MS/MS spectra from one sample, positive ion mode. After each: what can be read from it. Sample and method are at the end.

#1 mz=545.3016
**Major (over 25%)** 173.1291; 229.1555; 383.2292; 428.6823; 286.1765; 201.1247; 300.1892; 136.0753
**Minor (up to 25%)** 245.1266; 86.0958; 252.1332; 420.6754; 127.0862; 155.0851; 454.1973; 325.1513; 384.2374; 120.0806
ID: Small ions: 155.0851 C12H11+, 120.0806 C8H10N+, 86.0958 C5H12N+. Possible markers: 86.0958 (leucine or isoleucine immonium). No formula scored well. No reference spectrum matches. Retention 3.4 min.

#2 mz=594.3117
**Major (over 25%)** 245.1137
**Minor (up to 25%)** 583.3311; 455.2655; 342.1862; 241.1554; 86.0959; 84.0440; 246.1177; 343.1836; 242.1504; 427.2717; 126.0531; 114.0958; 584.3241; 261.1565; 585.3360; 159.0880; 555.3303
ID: Small ions: 86.0959 C5H12N+, 84.0440 C4H6NO+. No formula scored well. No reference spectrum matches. Retention 3.4 min.

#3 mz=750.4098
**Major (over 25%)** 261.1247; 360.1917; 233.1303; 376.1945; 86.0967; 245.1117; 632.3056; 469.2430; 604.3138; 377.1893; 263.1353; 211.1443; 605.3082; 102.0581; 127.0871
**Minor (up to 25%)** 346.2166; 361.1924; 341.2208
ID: Small ions: 127.0871 C6H11N2O+, 86.0967 C5H12N+. Possible markers: 86.0967 (leucine or isoleucine immonium). No formula scored well. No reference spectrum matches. Retention 3.5 min.

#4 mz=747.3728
**Major (over 25%)** 233.1293 [C13H17N2O2+]; 261.1257 [C17H15N3+•]; 86.0954 [C5H12N+]; 376.1829
**Minor (up to 25%)** 129.1006; 197.1308; 245.1147 [C11H13N6O+]; 84.0801 [C5H10N+]; 372.1938; 171.0754; 234.1389 [C18H18+•]; 136.0770; 604.3191; 155.0835; 377.1884; 120.0823; 342.1862; 110.0715 [C5H8N3+]
ID: Likely formula C39H50N6O9 ([M+H]+, ion C39H51N6O9+). This scan alone may not settle the call. Retention 3.5 min.

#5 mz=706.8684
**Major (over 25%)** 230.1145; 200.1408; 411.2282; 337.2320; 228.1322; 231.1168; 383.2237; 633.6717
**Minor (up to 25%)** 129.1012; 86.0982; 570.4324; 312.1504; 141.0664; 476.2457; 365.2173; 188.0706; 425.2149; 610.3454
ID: No formula scored well. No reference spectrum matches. Retention 3.5 min.

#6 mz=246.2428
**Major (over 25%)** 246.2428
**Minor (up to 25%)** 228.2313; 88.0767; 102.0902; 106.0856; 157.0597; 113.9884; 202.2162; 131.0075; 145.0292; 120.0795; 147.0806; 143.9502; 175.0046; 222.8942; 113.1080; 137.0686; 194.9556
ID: The ion is C14H32NO2+. Retention 3.6 min.

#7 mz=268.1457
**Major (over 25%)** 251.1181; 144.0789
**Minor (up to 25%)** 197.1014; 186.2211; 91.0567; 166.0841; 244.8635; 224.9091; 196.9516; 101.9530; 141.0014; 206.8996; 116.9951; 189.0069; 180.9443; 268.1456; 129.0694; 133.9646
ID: Ion formula probably C16H18N3O+. This scan alone may not settle the call. Much of the strong signal is not assigned to this ion. Retention 3.8 min.

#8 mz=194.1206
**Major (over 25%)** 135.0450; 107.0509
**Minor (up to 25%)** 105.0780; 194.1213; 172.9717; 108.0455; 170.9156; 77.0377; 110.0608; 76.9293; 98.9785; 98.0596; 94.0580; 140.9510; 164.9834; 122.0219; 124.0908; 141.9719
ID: No formula scored well. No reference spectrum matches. Retention 4.0 min.

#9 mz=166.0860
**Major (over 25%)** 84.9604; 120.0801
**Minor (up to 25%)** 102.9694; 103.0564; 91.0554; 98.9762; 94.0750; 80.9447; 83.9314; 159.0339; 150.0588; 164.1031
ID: Ion formula probably C9H12NO2+. This spectrum alone may not be enough to confirm it. Much of the strong signal is not assigned to this ion. Retention 4.2 min.

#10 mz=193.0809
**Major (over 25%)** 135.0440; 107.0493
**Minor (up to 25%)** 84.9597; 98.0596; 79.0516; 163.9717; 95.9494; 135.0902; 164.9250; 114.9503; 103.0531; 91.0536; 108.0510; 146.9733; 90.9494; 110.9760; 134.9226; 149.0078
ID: No formula scored well. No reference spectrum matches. Retention 4.2 min.

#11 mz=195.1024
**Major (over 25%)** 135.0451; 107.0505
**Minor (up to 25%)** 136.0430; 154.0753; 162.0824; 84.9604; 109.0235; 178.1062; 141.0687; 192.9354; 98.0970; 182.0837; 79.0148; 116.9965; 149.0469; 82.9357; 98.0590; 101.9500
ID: Ion formula probably C11H15O3+. This scan alone may not settle the call. Retention 4.2 min.

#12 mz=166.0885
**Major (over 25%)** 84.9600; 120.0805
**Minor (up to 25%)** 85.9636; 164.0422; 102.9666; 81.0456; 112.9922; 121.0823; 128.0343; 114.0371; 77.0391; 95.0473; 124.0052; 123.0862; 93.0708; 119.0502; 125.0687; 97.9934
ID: Small ions: 93.0708 C7H9+, 77.0391 C6H5+. No formula scored well. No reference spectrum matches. Retention 4.4 min.

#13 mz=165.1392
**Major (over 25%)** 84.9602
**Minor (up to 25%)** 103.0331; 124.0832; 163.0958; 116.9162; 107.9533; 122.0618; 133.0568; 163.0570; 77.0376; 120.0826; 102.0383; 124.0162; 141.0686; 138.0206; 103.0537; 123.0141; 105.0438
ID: Small ions: 77.0376 C6H5+. No formula scored well. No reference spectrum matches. Retention 4.5 min.

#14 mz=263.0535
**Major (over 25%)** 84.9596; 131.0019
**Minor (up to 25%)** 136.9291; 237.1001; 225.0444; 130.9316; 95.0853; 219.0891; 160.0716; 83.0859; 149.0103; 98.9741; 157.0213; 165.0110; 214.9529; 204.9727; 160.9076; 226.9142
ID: Small ions: 95.0853 C7H11+. No formula scored well. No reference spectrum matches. Retention 4.5 min.

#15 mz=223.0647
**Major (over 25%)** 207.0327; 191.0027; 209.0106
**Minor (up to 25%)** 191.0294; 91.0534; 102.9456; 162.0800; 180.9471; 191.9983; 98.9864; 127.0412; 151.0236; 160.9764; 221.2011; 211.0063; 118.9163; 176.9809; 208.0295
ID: Ion formula probably C9H19S3+. This scan alone may not settle the call. Much of the strong signal is not assigned to this ion. Retention 4.5 min.

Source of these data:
Source given for the study: multiple bacteria species
Acquired on: maXis
Study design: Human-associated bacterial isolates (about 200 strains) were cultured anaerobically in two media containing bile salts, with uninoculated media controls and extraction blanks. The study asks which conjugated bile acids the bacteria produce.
Strain: Fusobacterium sp. CM22
Method: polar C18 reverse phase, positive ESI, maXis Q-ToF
Time: 72 h anaerobic incubation
Material: bacterial culture
Medium: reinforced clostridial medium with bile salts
Extract: methanol
Title: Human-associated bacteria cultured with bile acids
